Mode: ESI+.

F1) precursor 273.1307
81.0342|100 "C5H5O+";
113.0601|97 "C6H9O2+";
211.0966|62;
273.1309|50 "C11H22NaO6+ (precursor)";
114.1280|10
Call: Best ion formula, uncertain: C11H22NaO6+. Estimated probability 0.59. Observed at 4.1 min.

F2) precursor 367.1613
322.1398|100 "C15H20N3O5+ (CH3NO lost)";
367.1624|58 "C16H23N4O6+ (precursor)";
188.0820|26 "C10H10N3O+";
278.1499|9 "C14H20N3O3+ (C2H3NO3 lost)";
162.1027|8 "C9H12N3+";
349.1292|3
Call: Best ion formula, uncertain: C16H23N4O6+. Estimated probability 0.76. Observed at 4.2 min.

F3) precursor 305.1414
113.0601|100 "C6H9O2+";
305.1426|73 "C14H25O5S+ (precursor)";
135.0476|33 "C5H11O2S+";
287.1378|7;
161.0629|4
Call: Best ion formula, uncertain: C14H25O5S+. Estimated probability 0.76. Observed at 4.2 min.

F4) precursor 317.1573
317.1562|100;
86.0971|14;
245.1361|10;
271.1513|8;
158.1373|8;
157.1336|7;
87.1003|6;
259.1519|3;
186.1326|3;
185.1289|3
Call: Small ions: 157.1336 C8H17N2O+, 86.0971 C5H12N+. Candidate ion formulas, none certain: C11H21N6O5+ (74% of fragment height). Observed at 4.3 min.

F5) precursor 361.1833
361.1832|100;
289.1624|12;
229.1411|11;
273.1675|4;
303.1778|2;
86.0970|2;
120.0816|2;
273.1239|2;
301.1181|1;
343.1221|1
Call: Mass differences fit C5H8O4 to 229.1411. Small ions: 86.0970 C5H12N+. Observed at 4.6 min.

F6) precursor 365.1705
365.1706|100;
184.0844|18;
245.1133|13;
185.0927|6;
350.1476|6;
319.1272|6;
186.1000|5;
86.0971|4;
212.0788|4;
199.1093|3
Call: Small ions: 86.0971 C5H12N+. Candidate ion formulas, none certain: C18H25N2O6+ (60% of fragment height). Observed at 4.3 min.

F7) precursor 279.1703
86.0970|100 "C5H12N+";
279.1717|14 "C15H23N2O3+ (precursor)";
220.0969|12 "C12H14NO3+ (C3H9N lost)";
202.0864|9 "C12H12NO2+ (C3H11NO lost)";
120.0811|7 "C8H10N+";
166.0862|7 "C9H12NO2+";
197.1365|4
Call: Ion C15H23N2O3+, likely [M+H]+ of C15H22N2O3; structure open. Likely class: Carboxylic acids and derivatives. Estimated probability 0.83. Observed at 4.1 min.

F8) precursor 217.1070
155.0702|100 "C8H11O3+ (C2H6O2 lost)";
173.0808|82 "C8H13O4+ (C2H4O lost)";
217.1069|62 "C10H17O5+ (precursor)";
111.0443|59 "C6H7O2+";
129.0547|23 "C6H9O3+ (C4H8O2 lost)";
83.0497|18 "C5H7O+";
101.0601|14 "C5H9O2+";
199.0964|9 "C10H15O4+ (H2O lost)";
89.0602|8 "C4H9O2+";
127.0754|5 "C7H11O2+ (C3H6O3 lost)"
Call: Tentatively Lactone G (AA-DEG), O=C1CCCCC(=O)OCCOCCO1 (C10H16O5, [M+H]+). Estimated probability 0.62. Observed at 4.5 min.
Ranked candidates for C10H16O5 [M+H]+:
- Lactone G (AA-DEG), O=C1CCCCC(=O)OCCOCCO1 (62%)
- other (38%)

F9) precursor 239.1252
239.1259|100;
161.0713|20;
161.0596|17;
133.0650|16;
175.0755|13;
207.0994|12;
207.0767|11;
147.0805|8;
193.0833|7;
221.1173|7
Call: Ion C11H20NaO4+, likely [M+Na]+ of C11H20O4; structure open. Observed at 4.2 min.

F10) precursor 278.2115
278.2113|100 "C17H28NO2+ (precursor)";
196.1333|20 "C11H18NO2+ (C6H10 lost)";
246.1125|10;
260.0919|2;
178.1589|1 "C12H20N+";
260.1270|1;
260.1658|1;
228.1021|1;
121.0843|1;
178.1227|1 "C11H16NO+"
Call: Best ion formula, uncertain: C17H28NO2+. Estimated probability 0.79. Observed at 4.1 min.

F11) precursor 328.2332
103.0758|100 "C5H11O2+";
147.1016|69 "C7H15O3+";
89.0603|29 "C4H9O2+";
311.2061|19;
133.0860|13 "C6H13O3+";
140.1071|12;
293.1062|6;
311.1127|6;
293.1387|6;
275.1284|5
Call: Tentatively COCCOCCOCCOCCOCCOCCOC (C14H30O7, [M+NH4]+). Likely class: Organooxygen compounds. Estimated probability 0.57. Observed at 4.1 min.
Ranked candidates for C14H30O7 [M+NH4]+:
- COCCOCCOCCOCCOCCOCCOC (57%)
- other (43%)

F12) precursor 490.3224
89.0603|100 "C4H9O2+";
133.0861|71 "C6H13O3+";
177.1123|18 "C8H17O4+";
87.0447|11 "C4H7O2+";
86.0971|6;
473.2955|5;
131.0705|4 "C6H11O3+";
188.0706|4;
283.1761|3;
239.1492|3
Call: [M+NH4]+ of C21H44O11, probably COCCOCCOCCOCCOCCOCCOCCOCCOCCOCCO. Likely class: Organooxygen compounds. Estimated probability 0.71. Observed at 4.5 min.
Ranked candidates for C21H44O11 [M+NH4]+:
- COCCOCCOCCOCCOCCOCCOCCOCCOCCOCCO (71%)
- other (29%)

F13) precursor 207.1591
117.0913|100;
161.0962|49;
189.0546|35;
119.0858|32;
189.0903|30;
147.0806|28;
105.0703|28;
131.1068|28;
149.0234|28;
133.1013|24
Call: Ion formula C10H23O4+; adduct and structure open. A better scan would help confirm this. Observed at 4.4 min.

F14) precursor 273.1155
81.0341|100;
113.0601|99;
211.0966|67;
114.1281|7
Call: Candidate ion formulas, none certain: C13H21O4S+ (89% of fragment height). If right, neutral C13H20O4S, [M+H]+. Under C13H21O4S+: assigned ions: 211.0966 C11H15O4+, 113.0601 C6H9O2+, 81.0341 C5H5O+. Observed at 4.1 min.

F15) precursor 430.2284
117.0549|100 "C5H9O3+ (piece *CCOCC(=O)OC)";
103.0394|48 "C4H7O3+";
127.0756|15 "C7H11O2+";
161.0809|10 "C7H13O4+ (piece *CCOCCOCC(=O)OC)";
89.0602|10 "C4H9O2+";
103.0758|8 "C5H11O2+";
86.0970|8;
133.0860|7 "C6H13O3+";
87.0446|6 "C4H7O2+";
147.0654|5 "C6H11O4+"
Call: [M+NH4]+ of C17H32O11, probably COC(=O)COCCOCCOCCOCCOCCOCCOCC(=O)O. Likely class: Carboxylic acids and derivatives. Estimated probability 0.73. Observed at 4.4 min.
Ranked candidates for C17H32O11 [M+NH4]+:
- COC(=O)COCCOCCOCCOCCOCCOCCOCC(=O)O (73%)
- other (27%)

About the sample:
Source given for the study: environmental samples
Mass spectrometer: Q Exactive
Preparation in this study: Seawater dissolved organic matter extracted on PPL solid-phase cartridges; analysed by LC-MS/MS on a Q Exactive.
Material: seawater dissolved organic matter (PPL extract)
Setting: coastal survey (SMART)
Extract: PPL solid phase extraction
Study: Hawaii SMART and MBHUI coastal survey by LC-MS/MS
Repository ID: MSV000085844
